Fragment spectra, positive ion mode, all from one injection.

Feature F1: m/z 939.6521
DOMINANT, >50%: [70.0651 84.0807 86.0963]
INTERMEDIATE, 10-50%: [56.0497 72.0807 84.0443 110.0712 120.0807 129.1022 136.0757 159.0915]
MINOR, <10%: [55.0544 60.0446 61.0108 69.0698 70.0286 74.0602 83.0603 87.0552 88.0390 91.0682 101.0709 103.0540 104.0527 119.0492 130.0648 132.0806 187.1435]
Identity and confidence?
Small ions: 159.0915 C10H11N2+, 132.0806 C9H10N+, 130.0648 C9H8N+, 110.0712 C5H8N3+, 101.0709 C4H9N2O+, 88.0390 C3H6NO2+, 87.0552 C3H7N2O+, 86.0963 C5H12N+, 84.0807 C5H10N+, 84.0443 C4H6NO+, 83.0603 C4H7N2+, 74.0602 C3H8NO+, 72.0807 C4H10N+, 70.0651 C4H8N+, 56.0497 C3H6N+, 55.0544 C4H7+. Often a marker: 110.0712 (histidine immonium), 86.0963 (leucine or isoleucine immonium), 84.0807 (lysine or pipecolate immonium); isomers are possible. No confident formula. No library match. Observed at 5.8 min.

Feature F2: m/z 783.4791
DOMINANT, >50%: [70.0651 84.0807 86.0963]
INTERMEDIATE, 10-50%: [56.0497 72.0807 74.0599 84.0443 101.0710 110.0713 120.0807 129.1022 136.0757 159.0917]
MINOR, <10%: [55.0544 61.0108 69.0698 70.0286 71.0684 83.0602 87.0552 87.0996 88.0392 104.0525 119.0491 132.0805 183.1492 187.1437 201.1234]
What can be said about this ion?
Small ions: 159.0917 C10H11N2+, 132.0805 C9H10N+, 110.0713 C5H8N3+, 101.0710 C4H9N2O+, 88.0392 C3H6NO2+, 87.0552 C3H7N2O+, 86.0963 C5H12N+, 84.0807 C5H10N+, 84.0443 C4H6NO+, 74.0599 C3H8NO+, 72.0807 C4H10N+, 70.0651 C4H8N+, 69.0698 C5H9+, 56.0497 C3H6N+, 55.0544 C4H7+. Often a marker: 159.0917 (tryptophan immonium), 110.0713 (histidine immonium), 86.0963 (leucine or isoleucine immonium); isomers are possible. No confident formula. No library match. Observed at 5.8 min.

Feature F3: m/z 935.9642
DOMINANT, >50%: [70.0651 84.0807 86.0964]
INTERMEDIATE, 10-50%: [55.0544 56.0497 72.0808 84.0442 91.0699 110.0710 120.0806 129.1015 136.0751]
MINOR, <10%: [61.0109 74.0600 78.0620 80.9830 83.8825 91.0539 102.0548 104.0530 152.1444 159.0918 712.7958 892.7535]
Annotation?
Small ions: 159.0918 C10H11N2+, 110.0710 C5H8N3+, 102.0548 C4H8NO2+, 91.0539 C7H7+, 86.0964 C5H12N+, 84.0807 C5H10N+, 84.0442 C4H6NO+, 74.0600 C3H8NO+, 72.0808 C4H10N+, 70.0651 C4H8N+, 56.0497 C3H6N+, 55.0544 C4H7+. Often a marker: 110.0710 (histidine immonium), 86.0964 (leucine or isoleucine immonium), 84.0807 (lysine or pipecolate immonium); isomers are possible. No confident formula. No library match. Observed at 5.7 min.

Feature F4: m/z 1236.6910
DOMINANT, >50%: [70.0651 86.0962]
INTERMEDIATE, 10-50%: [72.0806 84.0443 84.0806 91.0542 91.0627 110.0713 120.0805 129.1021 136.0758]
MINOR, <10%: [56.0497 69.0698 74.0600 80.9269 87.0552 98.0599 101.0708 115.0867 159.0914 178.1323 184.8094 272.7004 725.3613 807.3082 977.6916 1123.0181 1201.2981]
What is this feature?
Small ions: 159.0914 C10H11N2+, 115.0867 C5H11N2O+, 110.0713 C5H8N3+, 101.0708 C4H9N2O+, 98.0599 C5H8NO+, 91.0542 C7H7+, 86.0962 C5H12N+, 84.0806 C5H10N+, 84.0443 C4H6NO+, 74.0600 C3H8NO+, 72.0806 C4H10N+, 70.0651 C4H8N+, 69.0698 C5H9+, 56.0497 C3H6N+. Often a marker: 110.0713 (histidine immonium), 86.0962 (leucine or isoleucine immonium), 84.0806 (lysine or pipecolate immonium); isomers are possible. No confident formula. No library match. Observed at 5.8 min.

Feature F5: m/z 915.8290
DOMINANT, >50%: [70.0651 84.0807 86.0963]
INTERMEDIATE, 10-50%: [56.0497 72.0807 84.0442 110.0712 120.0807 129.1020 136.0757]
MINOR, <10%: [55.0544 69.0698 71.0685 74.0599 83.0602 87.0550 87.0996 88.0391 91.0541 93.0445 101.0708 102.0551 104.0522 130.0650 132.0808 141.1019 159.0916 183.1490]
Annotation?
Small ions: 159.0916 C10H11N2+, 132.0808 C9H10N+, 130.0650 C9H8N+, 110.0712 C5H8N3+, 102.0551 C4H8NO2+, 91.0541 C7H7+, 86.0963 C5H12N+, 84.0807 C5H10N+, 84.0442 C4H6NO+, 83.0602 C4H7N2+, 72.0807 C4H10N+, 70.0651 C4H8N+, 69.0698 C5H9+, 56.0497 C3H6N+, 55.0544 C4H7+. Often a marker: 110.0712 (histidine immonium), 86.0963 (leucine or isoleucine immonium), 84.0807 (lysine or pipecolate immonium); isomers are possible. No confident formula. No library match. Observed at 6.0 min.

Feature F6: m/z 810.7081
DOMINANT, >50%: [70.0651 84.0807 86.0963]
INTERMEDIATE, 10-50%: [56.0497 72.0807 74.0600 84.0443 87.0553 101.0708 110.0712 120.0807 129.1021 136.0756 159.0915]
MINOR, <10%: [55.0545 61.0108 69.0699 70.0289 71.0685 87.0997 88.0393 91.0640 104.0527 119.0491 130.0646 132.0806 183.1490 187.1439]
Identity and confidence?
Small ions: 159.0915 C10H11N2+, 132.0806 C9H10N+, 130.0646 C9H8N+, 110.0712 C5H8N3+, 101.0708 C4H9N2O+, 88.0393 C3H6NO2+, 87.0553 C3H7N2O+, 86.0963 C5H12N+, 84.0807 C5H10N+, 84.0443 C4H6NO+, 74.0600 C3H8NO+, 72.0807 C4H10N+, 70.0651 C4H8N+, 69.0699 C5H9+, 56.0497 C3H6N+, 55.0545 C4H7+. Often a marker: 159.0915 (tryptophan immonium), 110.0712 (histidine immonium), 84.0807 (lysine or pipecolate immonium); isomers are possible. No confident formula. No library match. Observed at 6.0 min.

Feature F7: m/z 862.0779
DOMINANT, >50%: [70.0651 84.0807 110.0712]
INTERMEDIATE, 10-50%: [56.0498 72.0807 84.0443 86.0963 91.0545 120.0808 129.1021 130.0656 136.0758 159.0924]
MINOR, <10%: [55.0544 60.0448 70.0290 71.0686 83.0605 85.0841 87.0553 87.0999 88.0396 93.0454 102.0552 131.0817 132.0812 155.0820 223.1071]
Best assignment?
Small ions: 132.0812 C9H10N+, 131.0817 C5H11N2O2+, 130.0656 C9H8N+, 110.0712 C5H8N3+, 102.0552 C4H8NO2+, 91.0545 C7H7+, 87.0553 C3H7N2O+, 86.0963 C5H12N+, 84.0807 C5H10N+, 84.0443 C4H6NO+, 83.0605 C4H7N2+, 72.0807 C4H10N+, 70.0651 C4H8N+, 60.0448 C2H6NO+, 56.0498 C3H6N+. Often a marker: 110.0712 (histidine immonium), 86.0963 (leucine or isoleucine immonium), 84.0807 (lysine or pipecolate immonium); isomers are possible. No confident formula. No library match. Observed at 5.9 min.

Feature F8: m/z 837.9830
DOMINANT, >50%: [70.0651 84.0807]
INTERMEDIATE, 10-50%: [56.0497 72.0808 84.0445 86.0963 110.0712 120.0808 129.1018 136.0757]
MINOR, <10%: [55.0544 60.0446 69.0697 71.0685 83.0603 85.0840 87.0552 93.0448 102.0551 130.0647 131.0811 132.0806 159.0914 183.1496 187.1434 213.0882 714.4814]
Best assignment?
Small ions: 159.0914 C10H11N2+, 132.0806 C9H10N+, 130.0647 C9H8N+, 110.0712 C5H8N3+, 102.0551 C4H8NO2+, 93.0448 C5H5N2+, 87.0552 C3H7N2O+, 86.0963 C5H12N+, 84.0807 C5H10N+, 84.0445 C4H6NO+, 83.0603 C4H7N2+, 72.0808 C4H10N+, 70.0651 C4H8N+, 56.0497 C3H6N+, 55.0544 C4H7+. Often a marker: 110.0712 (histidine immonium), 86.0963 (leucine or isoleucine immonium), 84.0807 (lysine or pipecolate immonium); isomers are possible. No confident formula. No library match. Observed at 5.9 min.

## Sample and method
Species: Mus musculus
Acquired on: Q Exactive
Extract: 70% methanol
Material: liver
Project: BAAT knockout mouse metabolome
Tags: Mouse, bile acid, BAAT
MassIVE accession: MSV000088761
